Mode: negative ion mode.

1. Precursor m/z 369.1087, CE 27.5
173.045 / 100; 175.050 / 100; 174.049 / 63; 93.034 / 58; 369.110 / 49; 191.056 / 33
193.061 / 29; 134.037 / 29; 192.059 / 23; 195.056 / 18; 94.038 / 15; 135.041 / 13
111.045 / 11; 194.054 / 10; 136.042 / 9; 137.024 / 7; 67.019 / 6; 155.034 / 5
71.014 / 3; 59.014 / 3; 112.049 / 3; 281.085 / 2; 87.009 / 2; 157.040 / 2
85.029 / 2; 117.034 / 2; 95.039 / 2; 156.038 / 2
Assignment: Fragments with one fitting formula: 111.045 C6H7O2-, 93.034 C6H5O-, 67.019 C4H3O-.

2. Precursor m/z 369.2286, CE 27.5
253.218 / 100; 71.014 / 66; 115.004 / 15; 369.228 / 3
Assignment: Best ion formula, uncertain: C20H33O6-.
Assigned peaks: 71.014 C3H3O2- | 115.004 C4H3O4- | 253.218 C16H29O2- | 369.228 C20H33O6- (precursor)

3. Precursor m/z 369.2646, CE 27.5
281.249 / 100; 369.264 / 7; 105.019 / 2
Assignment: C21H37O5-; most likely C21H38O5 as [M-H]-. No structure assigned.
Assigned peaks: 281.249 C18H33O2- (loss of C3H4O3) | 369.264 C21H37O5- (precursor)

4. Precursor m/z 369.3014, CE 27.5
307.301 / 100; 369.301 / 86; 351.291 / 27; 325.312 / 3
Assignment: [M-H]- of C22H42O4; probably Docosanedioate, O=C(O)CCCCCCCCCCCCCCCCCCCCC(=O)O or a near isomer.
Candidates for C22H42O4 [M-H]-, with the chance of each: Docosanedioate, O=C(O)CCCCCCCCCCCCCCCCCCCCC(=O)O, p=75% | none of these, p=25%
Assigned peaks: 307.301 C21H39O- (loss of CH2O3) | 351.291 C22H39O3- (loss of H2O) | 369.301 C22H41O4- (precursor)

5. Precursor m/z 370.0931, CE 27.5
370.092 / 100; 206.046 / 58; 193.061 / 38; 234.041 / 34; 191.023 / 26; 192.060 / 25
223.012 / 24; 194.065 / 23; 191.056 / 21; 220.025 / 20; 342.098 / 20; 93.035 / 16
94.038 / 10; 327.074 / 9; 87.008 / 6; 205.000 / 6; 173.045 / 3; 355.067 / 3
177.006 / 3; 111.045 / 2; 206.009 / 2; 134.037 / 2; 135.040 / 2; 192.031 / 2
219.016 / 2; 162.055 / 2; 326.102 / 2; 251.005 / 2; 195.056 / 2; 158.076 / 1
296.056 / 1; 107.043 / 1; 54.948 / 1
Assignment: Best ion formula, uncertain: C19H16NO7-.
Assigned peaks: 87.008 C3H3O3- | 93.035 C6H5O- | 173.045 C7H9O5- | 191.023 C9H5NO4-• | 206.046 C10H8NO4- | 220.025 C10H6NO5- | 223.012 C9H5NO6-• | 234.041 C11H8NO5- | 342.098 C18H16NO6- (loss of CO) | 370.092 C19H16NO7- (precursor)

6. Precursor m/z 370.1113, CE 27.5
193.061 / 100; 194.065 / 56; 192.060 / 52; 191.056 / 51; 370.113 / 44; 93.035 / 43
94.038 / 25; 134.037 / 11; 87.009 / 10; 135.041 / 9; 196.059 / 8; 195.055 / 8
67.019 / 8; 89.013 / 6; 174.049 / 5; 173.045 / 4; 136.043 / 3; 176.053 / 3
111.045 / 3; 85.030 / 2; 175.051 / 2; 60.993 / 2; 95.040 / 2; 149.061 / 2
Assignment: Fragments with one fitting formula: 93.035 C6H5O-, 87.009 C3H3O3-, 67.019 C4H3O-.

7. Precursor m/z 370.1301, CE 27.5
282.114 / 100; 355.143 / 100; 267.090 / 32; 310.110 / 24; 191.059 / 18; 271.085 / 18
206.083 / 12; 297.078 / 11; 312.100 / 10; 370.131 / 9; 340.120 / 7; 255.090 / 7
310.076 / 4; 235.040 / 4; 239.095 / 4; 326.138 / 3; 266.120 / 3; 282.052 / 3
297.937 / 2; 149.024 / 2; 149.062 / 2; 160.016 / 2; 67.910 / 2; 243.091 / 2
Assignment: Best ion formula, uncertain: C20H20NO6-.
Assigned peaks: 191.059 C10H9NO3-• | 206.083 C11H12NO3- | 267.090 C16H13NO3-• | 271.085 C15H13NO4-• | 282.114 C17H16NO3- (loss of C3H4O3) | 297.078 C17H13O5- (loss of C3H7NO) | 310.110 C18H16NO4- (loss of C2H4O2) | 312.100 C18H16O5-• | 340.120 C19H18NO5- (loss of CH2O) | 370.131 C20H20NO6- (precursor)

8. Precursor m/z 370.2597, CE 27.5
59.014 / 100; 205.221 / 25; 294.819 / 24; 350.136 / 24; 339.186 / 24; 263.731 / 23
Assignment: Best ion formula, uncertain: C20H36NO5-. Some main peaks are unassigned, so the spectrum may be mixed.

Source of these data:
Study organism: Coptis chinensis
Acquired on: Q Exactive
Project: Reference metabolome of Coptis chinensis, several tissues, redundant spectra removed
